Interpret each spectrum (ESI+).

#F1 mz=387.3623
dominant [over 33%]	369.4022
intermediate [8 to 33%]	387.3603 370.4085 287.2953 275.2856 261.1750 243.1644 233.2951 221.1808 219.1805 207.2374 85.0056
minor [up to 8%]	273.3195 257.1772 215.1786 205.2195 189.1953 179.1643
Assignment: Best ion formula, uncertain: C27H47O+. This scan alone may not settle the call. Some main peaks are unassigned, so the spectrum may be mixed. Retention 36.4 min.

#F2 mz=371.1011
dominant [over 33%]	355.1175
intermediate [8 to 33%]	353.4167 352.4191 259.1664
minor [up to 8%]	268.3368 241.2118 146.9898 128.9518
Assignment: Reads as siloxane background ion. This scan alone may not settle the call. Retention 36.4 min.

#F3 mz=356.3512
dominant [over 33%]	356.3524 339.3253 338.3411
intermediate [8 to 33%]	287.0074 286.0092 285.0090 267.9989 95.0853
minor [up to 8%]	338.0353 295.3019 287.8017 217.9661 144.9275 128.9529 109.1009 105.8618 97.1006 91.1107
Assignment: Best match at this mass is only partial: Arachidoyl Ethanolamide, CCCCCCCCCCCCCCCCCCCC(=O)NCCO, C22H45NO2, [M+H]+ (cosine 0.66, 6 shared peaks). Tentative formulas, best first: C22H46NO2+ (41% of fragment height). Top candidate: [M+H]+ of C22H45NO2. If C22H46NO2+: peaks explained: 339.3253 C22H43O2+, 338.3411 C22H44NO+, 109.1009 C8H13+, 97.1006 C7H13+, 95.0853 C7H11+. Precursor loses NH3 to 339.3253, H2O to 338.3411. Retention 36.5 min.

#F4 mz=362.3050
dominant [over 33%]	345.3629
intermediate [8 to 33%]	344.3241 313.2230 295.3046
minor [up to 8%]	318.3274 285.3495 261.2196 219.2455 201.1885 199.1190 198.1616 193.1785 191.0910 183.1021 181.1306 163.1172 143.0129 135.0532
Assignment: Best ion formula, uncertain: C23H40NO2+. Some main peaks are unassigned, so the spectrum may be mixed. Retention 36.8 min.

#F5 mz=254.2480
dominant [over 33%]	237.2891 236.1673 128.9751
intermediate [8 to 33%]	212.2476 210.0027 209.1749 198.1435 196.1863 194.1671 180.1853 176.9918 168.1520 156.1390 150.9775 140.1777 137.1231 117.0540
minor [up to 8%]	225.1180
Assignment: Composition C16H32NO+; not identified further. This scan alone may not settle the call. Some main peaks are unassigned, so the spectrum may be mixed. Retention 37.0 min.

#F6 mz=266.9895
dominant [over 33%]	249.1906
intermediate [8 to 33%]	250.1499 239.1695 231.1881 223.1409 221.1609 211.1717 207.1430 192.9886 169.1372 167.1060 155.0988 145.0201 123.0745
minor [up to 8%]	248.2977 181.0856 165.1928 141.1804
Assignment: Reads as inorganic or metal-containing ion. This scan alone may not settle the call. Retention 37.0 min.

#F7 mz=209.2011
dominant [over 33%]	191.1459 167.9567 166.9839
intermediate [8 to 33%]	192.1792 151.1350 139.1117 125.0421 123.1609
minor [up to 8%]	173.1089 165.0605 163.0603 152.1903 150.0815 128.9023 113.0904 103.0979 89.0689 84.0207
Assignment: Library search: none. No confident formula. Retention 37.1 min.

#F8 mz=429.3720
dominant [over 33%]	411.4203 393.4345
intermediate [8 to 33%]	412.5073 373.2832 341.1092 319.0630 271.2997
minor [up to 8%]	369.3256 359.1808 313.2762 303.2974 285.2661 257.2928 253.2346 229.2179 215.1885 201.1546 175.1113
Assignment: Composition C29H49O2+; not identified further. This scan alone may not settle the call. Some main peaks are unassigned, so the spectrum may be mixed. Retention 37.3 min.

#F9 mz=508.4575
dominant [over 33%]	239.1491 [C10H23O6+] 133.0859
intermediate [8 to 33%]	491.4313 [C28H59O6+ loss of NH3] 195.1230 [C8H19O5+] 177.1121 151.0966 [C6H15O4+]
minor [up to 8%]	447.4070 341.3396 111.1165 [C8H15+] 97.1009 [C7H13+]
Assignment: [M+NH4]+ of C28H58O6; a weak lead is 2-[2-[2-[2-(2-octadecoxyethoxy)ethoxy]ethoxy]ethoxy]ethanol, CCCCCCCCCCCCCCCCCCOCCOCCOCCOCCOCCO or something close to it. Class: Organooxygen compounds. Retention 37.3 min.
Candidates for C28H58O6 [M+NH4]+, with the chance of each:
- 0.31 2-[2-[2-[2-(2-octadecoxyethoxy)ethoxy]ethoxy]ethoxy]ethanol, CCCCCCCCCCCCCCCCCCOCCOCCOCCOCCOCCO
- 0.03 CCCCCCCCCCCCCCCCCCC(O)COCCOCCOCCOCCO
- 0.66 something else

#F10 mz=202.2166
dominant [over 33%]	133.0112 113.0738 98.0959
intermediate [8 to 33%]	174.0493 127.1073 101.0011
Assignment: Best ion formula, uncertain: C12H28NO+. Some main peaks are unassigned, so the spectrum may be mixed. Retention 37.4 min.

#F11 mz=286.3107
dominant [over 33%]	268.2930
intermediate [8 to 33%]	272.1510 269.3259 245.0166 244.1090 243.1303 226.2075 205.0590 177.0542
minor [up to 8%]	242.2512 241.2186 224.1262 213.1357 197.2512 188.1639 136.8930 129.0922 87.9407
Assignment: Composition C18H40NO+; not identified further. This scan alone may not settle the call. Retention 37.4 min.

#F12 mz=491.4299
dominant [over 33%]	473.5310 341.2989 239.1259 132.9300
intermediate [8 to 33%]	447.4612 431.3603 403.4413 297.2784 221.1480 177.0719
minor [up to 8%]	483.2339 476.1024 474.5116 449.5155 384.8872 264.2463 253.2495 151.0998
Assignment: Composition C28H59O6+; not identified further. This scan alone may not settle the call. Some main peaks are unassigned, so the spectrum may be mixed. Retention 37.6 min.

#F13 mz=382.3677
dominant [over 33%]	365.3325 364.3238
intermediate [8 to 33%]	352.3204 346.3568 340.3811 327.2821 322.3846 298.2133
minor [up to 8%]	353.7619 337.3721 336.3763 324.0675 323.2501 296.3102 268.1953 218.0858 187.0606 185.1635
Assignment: Best ion formula, uncertain: C24H48NO2+. Some main peaks are unassigned, so the spectrum may be mixed. Retention 37.6 min.

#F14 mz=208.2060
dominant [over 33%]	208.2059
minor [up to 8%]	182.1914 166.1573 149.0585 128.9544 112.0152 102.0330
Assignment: Composition C14H26N+; not identified further. This scan alone may not settle the call. Retention 37.6 min.

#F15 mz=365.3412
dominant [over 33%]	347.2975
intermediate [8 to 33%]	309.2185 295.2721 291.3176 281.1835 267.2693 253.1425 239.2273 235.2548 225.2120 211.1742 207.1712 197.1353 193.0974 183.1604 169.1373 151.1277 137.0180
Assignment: Composition C24H45O2+; not identified further. This scan alone may not settle the call. Some main peaks are unassigned, so the spectrum may be mixed. Retention 37.7 min.

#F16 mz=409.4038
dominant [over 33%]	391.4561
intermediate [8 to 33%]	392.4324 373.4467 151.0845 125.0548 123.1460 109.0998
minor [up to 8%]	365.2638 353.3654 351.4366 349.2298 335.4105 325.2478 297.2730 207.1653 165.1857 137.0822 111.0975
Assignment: Composition C27H53O2+; not identified further. This scan alone may not settle the call. Some main peaks are unassigned, so the spectrum may be mixed. Retention 37.8 min.

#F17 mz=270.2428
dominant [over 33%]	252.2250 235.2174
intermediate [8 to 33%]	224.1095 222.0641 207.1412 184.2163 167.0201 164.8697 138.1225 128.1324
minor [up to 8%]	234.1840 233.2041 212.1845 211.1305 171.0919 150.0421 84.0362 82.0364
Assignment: Best ion formula, uncertain: C16H32NO2+. This scan alone may not settle the call. Retention 39.1 min.

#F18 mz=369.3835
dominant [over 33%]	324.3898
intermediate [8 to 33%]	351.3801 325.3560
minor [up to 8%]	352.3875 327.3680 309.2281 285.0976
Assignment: Best ion formula, uncertain: C23H49N2O+. Retention 39.3 min.

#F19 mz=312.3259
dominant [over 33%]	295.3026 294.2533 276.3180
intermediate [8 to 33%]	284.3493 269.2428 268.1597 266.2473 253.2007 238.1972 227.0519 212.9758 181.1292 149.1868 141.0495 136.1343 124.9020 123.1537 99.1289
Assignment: Best ion formula, uncertain: C20H42NO+. Retention 39.5 min.

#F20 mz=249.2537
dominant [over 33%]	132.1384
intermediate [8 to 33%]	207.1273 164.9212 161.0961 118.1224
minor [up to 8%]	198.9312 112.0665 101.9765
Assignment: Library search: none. No confident formula. Fragments with one fitting formula: 132.1384 C7H18NO+, 118.1224 C6H16NO+. Retention 39.9 min.

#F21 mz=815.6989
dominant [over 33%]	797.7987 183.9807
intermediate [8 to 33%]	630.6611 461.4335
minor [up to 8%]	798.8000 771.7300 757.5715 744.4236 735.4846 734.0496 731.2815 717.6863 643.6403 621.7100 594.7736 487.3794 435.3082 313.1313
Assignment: Best ion formula, uncertain: C47H96N2O6P+. Retention 40.0 min.

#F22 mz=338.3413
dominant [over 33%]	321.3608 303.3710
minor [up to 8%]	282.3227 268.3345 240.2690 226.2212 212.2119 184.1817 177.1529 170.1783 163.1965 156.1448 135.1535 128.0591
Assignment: Composition C22H44NO+; not identified further. This scan alone may not settle the call. Some main peaks are unassigned, so the spectrum may be mixed. Retention 40.5 min.

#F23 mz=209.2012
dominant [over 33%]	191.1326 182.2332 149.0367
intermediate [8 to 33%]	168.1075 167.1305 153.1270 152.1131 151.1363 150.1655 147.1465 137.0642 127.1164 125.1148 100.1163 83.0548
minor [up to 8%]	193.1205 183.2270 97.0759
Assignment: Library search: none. No confident formula. Fragments with one fitting formula: 97.0759 C5H9N2+. Retention 40.7 min.

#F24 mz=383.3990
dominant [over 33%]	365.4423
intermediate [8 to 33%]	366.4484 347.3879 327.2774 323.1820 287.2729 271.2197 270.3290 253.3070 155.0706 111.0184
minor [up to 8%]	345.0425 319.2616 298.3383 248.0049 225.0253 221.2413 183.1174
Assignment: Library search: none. No confident formula. Fragments with one fitting formula: 155.0706 C8H11O3+, 111.0184 C4H3N2O2+. Retention 41.0 min.

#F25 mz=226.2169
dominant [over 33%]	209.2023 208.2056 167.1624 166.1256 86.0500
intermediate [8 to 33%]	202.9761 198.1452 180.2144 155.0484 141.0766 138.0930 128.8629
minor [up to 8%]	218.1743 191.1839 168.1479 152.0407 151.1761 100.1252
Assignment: Best ion formula, uncertain: C14H28NO+. Some main peaks are unassigned, so the spectrum may be mixed. Retention 41.2 min.

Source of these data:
Species: Homo sapiens
Mass spectrometer: LTQ Orbitrap Velos
Preparation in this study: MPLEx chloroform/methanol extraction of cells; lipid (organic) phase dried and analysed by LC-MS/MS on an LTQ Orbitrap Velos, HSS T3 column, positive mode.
Material: primary lung fibroblasts
Time: 48 h
Treatment: mock infection (no virus)
Method: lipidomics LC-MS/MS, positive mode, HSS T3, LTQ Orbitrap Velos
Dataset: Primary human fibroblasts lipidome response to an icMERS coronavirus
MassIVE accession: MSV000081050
